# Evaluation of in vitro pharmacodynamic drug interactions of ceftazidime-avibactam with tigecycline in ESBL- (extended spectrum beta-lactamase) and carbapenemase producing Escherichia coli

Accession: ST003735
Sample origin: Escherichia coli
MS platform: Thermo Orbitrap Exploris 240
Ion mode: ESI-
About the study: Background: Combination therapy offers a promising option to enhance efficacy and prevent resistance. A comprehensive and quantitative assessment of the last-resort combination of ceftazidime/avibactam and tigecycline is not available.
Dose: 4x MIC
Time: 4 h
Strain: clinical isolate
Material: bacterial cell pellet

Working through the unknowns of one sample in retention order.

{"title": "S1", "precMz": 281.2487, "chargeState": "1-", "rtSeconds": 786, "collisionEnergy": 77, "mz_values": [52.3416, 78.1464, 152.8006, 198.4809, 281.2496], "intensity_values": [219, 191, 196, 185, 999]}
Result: Composition C18H33O2-; not identified further. A better scan would help confirm this.

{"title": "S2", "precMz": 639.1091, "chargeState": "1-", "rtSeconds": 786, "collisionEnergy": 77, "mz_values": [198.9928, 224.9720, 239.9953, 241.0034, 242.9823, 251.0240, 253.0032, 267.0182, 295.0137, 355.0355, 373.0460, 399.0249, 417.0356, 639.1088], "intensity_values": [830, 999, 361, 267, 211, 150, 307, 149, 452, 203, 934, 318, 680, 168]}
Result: Best ion formula, uncertain: C26H23N8O8S2-. A better scan would help confirm this.

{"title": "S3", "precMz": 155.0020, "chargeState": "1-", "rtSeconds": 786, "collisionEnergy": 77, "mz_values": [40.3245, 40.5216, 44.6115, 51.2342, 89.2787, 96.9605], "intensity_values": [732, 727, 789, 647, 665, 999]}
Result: Composition C3H7O5S-; not identified further. A better scan would help confirm this.

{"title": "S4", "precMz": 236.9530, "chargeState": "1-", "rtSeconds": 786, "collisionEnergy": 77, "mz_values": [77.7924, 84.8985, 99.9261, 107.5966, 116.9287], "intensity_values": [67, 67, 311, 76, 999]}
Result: Likely inorganic or metal-containing ion. A better scan would help confirm this.

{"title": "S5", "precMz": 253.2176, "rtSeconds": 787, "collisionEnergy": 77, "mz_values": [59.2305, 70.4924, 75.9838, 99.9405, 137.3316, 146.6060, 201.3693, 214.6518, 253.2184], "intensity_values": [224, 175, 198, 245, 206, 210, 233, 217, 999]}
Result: Composition C16H29O2-; not identified further. A better scan would help confirm this. Some main peaks are unassigned, so the spectrum may be mixed. The spectrum may be mixed.

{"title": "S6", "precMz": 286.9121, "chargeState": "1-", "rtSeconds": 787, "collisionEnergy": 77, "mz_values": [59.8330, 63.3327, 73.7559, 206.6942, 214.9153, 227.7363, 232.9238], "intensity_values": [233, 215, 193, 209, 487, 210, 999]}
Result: Likely inorganic or metal-containing ion. A better scan would help confirm this.

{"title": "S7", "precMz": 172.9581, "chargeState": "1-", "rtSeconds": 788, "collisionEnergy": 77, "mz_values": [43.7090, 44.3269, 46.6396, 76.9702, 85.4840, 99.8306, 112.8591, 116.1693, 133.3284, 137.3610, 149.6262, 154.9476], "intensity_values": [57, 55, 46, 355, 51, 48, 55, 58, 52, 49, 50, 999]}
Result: Best ion formula, uncertain: C2H5O5S2-. A better scan would help confirm this.
Peaks:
  m/z 154.9476 C2H3O4S2-
  m/z 76.9702 CHO2S-

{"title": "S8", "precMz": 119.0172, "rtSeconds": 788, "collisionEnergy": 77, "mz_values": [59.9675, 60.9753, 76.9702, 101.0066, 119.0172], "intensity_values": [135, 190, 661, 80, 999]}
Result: Best ion formula, uncertain: C4H7O2S-. Likely class: Sulfonyls.
Peaks:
  m/z 119.0172 C4H7O2S- precursor
  m/z 101.0066 C4H5OS-
  m/z 76.9702 CHO2S-
  m/z 60.9753 CHOS-
